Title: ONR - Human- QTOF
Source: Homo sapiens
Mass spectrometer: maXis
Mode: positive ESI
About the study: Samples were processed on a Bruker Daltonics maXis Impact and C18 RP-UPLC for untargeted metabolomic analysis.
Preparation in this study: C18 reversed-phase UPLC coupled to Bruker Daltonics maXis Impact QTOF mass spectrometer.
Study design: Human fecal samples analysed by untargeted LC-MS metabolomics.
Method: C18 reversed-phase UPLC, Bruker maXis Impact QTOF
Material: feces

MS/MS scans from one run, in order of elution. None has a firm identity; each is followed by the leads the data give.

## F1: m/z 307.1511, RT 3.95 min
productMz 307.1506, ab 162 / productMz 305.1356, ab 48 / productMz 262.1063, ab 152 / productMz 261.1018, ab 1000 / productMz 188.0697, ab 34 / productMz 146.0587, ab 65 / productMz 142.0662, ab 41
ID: Best ion formula, uncertain: C15H24NaO5+. This scan alone may not settle the call. Some main peaks are unassigned, so the spectrum may be mixed.

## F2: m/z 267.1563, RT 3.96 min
productMz 267.1562, ab 1000, ion precursor / productMz 265.1396, ab 5 / productMz 250.1506, ab 12 / productMz 249.1462, ab 113, ion C13H22NaO3+ loss of H2O / productMz 161.0592, ab 6 / productMz 159.0790, ab 6 / productMz 144.0794, ab 5 / productMz 119.0871, ab 6 / productMz 93.0691, ab 6, ion C7H9+ / productMz 81.0711, ab 5
ID: Tentatively Brassylic acid, O=C(O)CCCCCCCCCCCC(=O)O or a related isomer (C13H24O4, [M+Na]+). Confidence 0.53.
Candidates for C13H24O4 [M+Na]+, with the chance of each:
  Brassylic acid, O=C(O)CCCCCCCCCCCC(=O)O, p=0.39
  7-Megastigmene-3,5,6,9-tetraol, CC(O)C=CC1(O)C(C)(C)CC(O)CC1(C)O, p=0.03
  none of these, p=0.58

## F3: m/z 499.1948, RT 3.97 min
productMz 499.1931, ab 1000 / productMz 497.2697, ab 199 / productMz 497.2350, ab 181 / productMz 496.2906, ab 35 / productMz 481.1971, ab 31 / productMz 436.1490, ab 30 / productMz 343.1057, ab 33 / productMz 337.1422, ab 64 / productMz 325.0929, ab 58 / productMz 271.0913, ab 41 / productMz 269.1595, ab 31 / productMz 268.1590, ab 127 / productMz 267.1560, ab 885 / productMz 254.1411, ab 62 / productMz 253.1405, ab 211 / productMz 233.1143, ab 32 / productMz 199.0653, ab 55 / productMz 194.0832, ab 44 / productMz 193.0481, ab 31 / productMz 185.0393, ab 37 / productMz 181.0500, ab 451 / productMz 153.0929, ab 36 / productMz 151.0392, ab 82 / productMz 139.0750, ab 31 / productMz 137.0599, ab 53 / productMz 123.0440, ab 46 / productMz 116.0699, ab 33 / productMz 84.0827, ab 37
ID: Small ions: 137.0599 C8H9O2+, 123.0440 C7H7O2+. No formula scored well. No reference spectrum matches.

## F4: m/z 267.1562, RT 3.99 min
productMz 267.1557, ab 1000, ion precursor / productMz 265.1395, ab 9 / productMz 250.1495, ab 12 / productMz 249.1454, ab 100, ion C13H22NaO3+ loss of H2O / productMz 159.0813, ab 5
ID: Tentatively Brassylic acid, O=C(O)CCCCCCCCCCCC(=O)O or a related isomer (C13H24O4, [M+Na]+). Confidence 0.54.
Candidates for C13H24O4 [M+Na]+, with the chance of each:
  Brassylic acid, O=C(O)CCCCCCCCCCCC(=O)O, p=0.41
  7-Megastigmene-3,5,6,9-tetraol, CC(O)C=CC1(O)C(C)(C)CC(O)CC1(C)O, p=0.03
  none of these, p=0.56

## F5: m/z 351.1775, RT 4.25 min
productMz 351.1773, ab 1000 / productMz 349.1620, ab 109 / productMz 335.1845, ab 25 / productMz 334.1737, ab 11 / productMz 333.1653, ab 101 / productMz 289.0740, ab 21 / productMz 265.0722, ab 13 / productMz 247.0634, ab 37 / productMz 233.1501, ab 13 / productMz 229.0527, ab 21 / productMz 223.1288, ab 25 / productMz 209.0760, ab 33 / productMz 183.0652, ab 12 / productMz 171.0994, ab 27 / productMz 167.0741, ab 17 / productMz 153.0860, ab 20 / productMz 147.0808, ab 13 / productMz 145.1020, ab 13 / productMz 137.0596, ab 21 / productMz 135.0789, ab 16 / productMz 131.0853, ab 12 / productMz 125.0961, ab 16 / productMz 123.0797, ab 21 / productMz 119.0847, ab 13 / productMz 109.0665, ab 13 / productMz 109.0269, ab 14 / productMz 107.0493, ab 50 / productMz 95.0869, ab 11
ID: Small ions: 131.0853 C10H11+, 125.0961 C8H13O+, 119.0847 C9H11+, 107.0493 C7H7O+. No formula scored well. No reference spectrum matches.

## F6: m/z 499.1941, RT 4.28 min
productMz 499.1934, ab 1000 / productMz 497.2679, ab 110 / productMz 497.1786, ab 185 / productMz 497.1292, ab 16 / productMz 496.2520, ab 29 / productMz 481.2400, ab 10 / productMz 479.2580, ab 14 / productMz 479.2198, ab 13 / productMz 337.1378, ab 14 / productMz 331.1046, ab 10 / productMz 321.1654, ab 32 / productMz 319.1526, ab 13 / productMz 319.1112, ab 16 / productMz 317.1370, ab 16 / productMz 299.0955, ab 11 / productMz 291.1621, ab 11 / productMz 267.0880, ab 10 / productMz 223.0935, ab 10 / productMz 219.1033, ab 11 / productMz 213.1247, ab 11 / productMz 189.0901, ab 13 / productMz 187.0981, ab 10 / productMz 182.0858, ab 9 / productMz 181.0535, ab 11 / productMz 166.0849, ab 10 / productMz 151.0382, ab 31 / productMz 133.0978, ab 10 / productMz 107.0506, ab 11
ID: Best ion formula, uncertain: C25H32NaO9+. Another ion of the same compound would help confirm this.

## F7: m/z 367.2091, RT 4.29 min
productMz 367.2098, ab 1000, ion precursor / productMz 365.1933, ab 252 / productMz 365.1540, ab 53 / productMz 351.1868, ab 21 / productMz 350.1983, ab 36 / productMz 349.1989, ab 254, ion C18H30NaO5+ loss of H2O / productMz 347.1837, ab 15 / productMz 331.1937, ab 19 / productMz 321.1646, ab 13 / productMz 249.1432, ab 22 / productMz 247.0892, ab 13 / productMz 208.0941, ab 53 / productMz 183.0954, ab 18 / productMz 181.0493, ab 47, ion C9H9O4+ / productMz 177.0913, ab 13, ion C11H13O2+ / productMz 167.0680, ab 17, ion C7H12NaO3+ / productMz 166.0871, ab 22 / productMz 165.0892, ab 15, ion C8H14NaO2+ / productMz 154.0638, ab 16 / productMz 153.0909, ab 18, ion C9H13O2+ / productMz 153.0530, ab 16 / productMz 151.1097, ab 13, ion C8H16NaO+ / productMz 149.0944, ab 18, ion C8H14NaO+ / productMz 145.0991, ab 16 / productMz 135.0785, ab 18, ion C7H12NaO+ / productMz 131.0841, ab 21 / productMz 107.0849, ab 18, ion C8H11+ / productMz 105.0699, ab 17, ion C8H9+
ID: Ion C18H32NaO6+, likely [M+Na]+ of C18H32O6; structure open. Confidence 0.88.

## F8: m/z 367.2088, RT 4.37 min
productMz 367.2089, ab 1000, ion precursor / productMz 365.1930, ab 283 / productMz 351.2187, ab 13 / productMz 350.2037, ab 53 / productMz 349.1987, ab 213, ion C18H30NaO5+ loss of H2O / productMz 309.1656, ab 43, ion C15H26NaO5+ loss of C3H6O / productMz 307.1852, ab 11 / productMz 293.1345, ab 61, ion C14H22NaO5+ loss of C4H10O / productMz 291.1552, ab 30, ion C15H24NaO4+ loss of C3H8O2 / productMz 279.1573, ab 11 / productMz 275.1254, ab 11 / productMz 273.1480, ab 11 / productMz 265.1410, ab 16, ion C13H22NaO4+ / productMz 252.1283, ab 38 / productMz 251.1251, ab 286, ion C12H20NaO4+ / productMz 249.1458, ab 26, ion C13H22NaO3+ / productMz 233.1157, ab 31 / productMz 223.1289, ab 11 / productMz 208.1019, ab 12 / productMz 207.1003, ab 13 / productMz 195.0984, ab 26, ion C9H16NaO3+ / productMz 180.0636, ab 11 / productMz 179.0673, ab 15, ion C8H12NaO3+ / productMz 167.0680, ab 21, ion C7H12NaO3+ / productMz 165.0877, ab 12, ion C8H14NaO2+ / productMz 133.1000, ab 11 / productMz 125.0596, ab 13, ion C7H9O2+ / productMz 99.0445, ab 11
ID: Best ion formula, uncertain: C18H32NaO6+. Confidence 0.51.

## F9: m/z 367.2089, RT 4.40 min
productMz 367.2086, ab 1000, ion precursor / productMz 365.1938, ab 339 / productMz 350.2026, ab 46 / productMz 349.1993, ab 274, ion C18H30NaO5+ loss of H2O / productMz 309.1665, ab 94, ion C15H26NaO5+ loss of C3H6O / productMz 307.1519, ab 22 / productMz 293.1348, ab 120, ion C14H22NaO5+ loss of C4H10O / productMz 291.1575, ab 42 / productMz 265.1404, ab 43, ion C13H22NaO4+ / productMz 252.1288, ab 77 / productMz 251.1249, ab 579, ion C12H20NaO4+ / productMz 249.1463, ab 19 / productMz 233.1144, ab 78, ion C12H18NaO3+ / productMz 195.0994, ab 19 / productMz 194.0821, ab 20 / productMz 167.0689, ab 48
ID: Best ion formula, uncertain: C18H32NaO6+. Confidence 0.51.

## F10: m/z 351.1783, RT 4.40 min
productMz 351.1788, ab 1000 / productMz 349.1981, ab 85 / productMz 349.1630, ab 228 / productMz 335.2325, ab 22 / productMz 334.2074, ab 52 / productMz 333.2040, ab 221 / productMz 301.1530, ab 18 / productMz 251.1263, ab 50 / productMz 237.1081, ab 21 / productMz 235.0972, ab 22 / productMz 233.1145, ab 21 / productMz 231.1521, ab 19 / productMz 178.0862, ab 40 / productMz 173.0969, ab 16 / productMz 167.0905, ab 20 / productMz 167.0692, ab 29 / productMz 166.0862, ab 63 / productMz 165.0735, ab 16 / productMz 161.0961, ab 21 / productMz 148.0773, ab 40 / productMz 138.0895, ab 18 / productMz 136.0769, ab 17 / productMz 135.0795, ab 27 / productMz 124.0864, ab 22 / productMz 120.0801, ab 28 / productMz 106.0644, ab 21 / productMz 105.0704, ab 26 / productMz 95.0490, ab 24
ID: Small ions: 124.0864 C6H10N3+, 120.0801 C8H10N+, 106.0644 C7H8N+, 105.0704 C8H9+, 95.0490 C6H7O+. No formula scored well. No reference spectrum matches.

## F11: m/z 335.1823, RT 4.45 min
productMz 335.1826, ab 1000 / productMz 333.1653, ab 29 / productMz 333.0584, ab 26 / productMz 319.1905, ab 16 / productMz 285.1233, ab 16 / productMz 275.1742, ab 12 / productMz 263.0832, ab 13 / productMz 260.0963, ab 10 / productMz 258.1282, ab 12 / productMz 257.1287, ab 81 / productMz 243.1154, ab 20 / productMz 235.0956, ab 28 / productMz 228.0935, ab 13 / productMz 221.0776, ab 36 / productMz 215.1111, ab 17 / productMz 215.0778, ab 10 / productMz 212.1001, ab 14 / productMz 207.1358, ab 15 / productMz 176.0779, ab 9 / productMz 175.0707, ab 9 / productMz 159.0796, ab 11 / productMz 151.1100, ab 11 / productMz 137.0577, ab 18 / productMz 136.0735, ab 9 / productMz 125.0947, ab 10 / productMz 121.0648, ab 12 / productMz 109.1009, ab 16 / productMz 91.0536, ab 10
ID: Best ion formula, uncertain: C17H28NaO5+. This scan alone may not settle the call.

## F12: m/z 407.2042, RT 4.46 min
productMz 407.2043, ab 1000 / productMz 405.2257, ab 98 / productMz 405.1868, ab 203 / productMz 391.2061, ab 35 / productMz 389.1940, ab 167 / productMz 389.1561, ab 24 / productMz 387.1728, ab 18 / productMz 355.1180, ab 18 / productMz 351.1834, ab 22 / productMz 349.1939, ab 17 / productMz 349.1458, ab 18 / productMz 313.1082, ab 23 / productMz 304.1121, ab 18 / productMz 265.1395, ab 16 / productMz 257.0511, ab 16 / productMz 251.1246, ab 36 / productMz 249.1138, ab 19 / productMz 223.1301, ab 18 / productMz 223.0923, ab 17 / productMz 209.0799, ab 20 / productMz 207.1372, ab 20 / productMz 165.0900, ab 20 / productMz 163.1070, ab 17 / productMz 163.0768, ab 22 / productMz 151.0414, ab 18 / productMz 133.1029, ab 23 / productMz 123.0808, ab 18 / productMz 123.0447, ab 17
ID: Best ion formula, uncertain: C20H32NaO7+.

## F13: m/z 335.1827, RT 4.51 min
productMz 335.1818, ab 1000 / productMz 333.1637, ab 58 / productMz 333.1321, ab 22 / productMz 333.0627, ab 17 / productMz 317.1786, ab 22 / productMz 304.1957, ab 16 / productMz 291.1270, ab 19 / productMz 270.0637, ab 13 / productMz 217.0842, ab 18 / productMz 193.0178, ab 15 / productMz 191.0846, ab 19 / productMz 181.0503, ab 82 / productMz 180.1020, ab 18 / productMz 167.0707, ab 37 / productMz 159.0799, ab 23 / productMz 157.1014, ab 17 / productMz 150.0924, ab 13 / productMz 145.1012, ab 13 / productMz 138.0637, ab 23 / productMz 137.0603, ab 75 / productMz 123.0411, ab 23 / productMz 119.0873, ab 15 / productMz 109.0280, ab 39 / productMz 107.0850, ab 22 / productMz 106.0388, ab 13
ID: Best ion formula, uncertain: C17H28NaO5+. This scan alone may not settle the call.

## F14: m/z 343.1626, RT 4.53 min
productMz 343.1617, ab 1000, ion precursor / productMz 341.1968, ab 59 / productMz 325.1519, ab 48, ion C17H22N2NaO3+ loss of H2O / productMz 315.1625, ab 78 / productMz 298.1854, ab 57 / productMz 280.1674, ab 77 / productMz 259.0893, ab 40 / productMz 223.9990, ab 42 / productMz 207.1359, ab 41, ion C11H20NaO2+ / productMz 181.0486, ab 163, ion C9H9O4+ / productMz 177.0909, ab 43, ion C11H13O2+ / productMz 168.0797, ab 67, ion C12H10N+ / productMz 163.1117, ab 46, ion C11H15O+ / productMz 163.0732, ab 46, ion C8H12NaO2+ / productMz 161.0959, ab 45, ion C11H13O+ / productMz 150.0928, ab 61 / productMz 149.0966, ab 85, ion C10H13O+ / productMz 139.1100, ab 42, ion C7H16NaO+ / productMz 139.0767, ab 55 / productMz 137.0951, ab 81, ion C9H13O+ / productMz 130.1218, ab 39, ion C7H16NO+ / productMz 127.1131, ab 52 / productMz 123.0834, ab 50 / productMz 123.0424, ab 109, ion C5H8NaO2+ / productMz 111.0829, ab 40 / productMz 95.0872, ab 63 / productMz 95.0484, ab 73, ion C6H7O+ / productMz 93.0718, ab 70
ID: Best ion formula, uncertain: C17H24N2NaO4+. Confidence 0.60.

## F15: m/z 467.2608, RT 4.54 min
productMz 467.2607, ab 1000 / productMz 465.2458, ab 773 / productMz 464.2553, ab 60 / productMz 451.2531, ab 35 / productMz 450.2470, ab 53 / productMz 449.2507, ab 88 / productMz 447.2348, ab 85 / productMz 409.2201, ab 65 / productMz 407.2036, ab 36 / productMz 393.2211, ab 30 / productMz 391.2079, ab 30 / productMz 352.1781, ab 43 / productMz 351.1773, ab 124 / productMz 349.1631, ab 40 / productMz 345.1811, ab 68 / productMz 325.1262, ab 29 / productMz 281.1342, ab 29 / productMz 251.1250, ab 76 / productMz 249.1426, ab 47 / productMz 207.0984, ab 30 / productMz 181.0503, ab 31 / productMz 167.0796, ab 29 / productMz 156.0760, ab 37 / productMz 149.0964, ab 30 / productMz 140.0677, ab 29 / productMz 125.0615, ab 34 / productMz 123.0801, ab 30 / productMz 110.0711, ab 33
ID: Best ion formula, uncertain: C23H40NaO8+. The call may need more than this one scan.
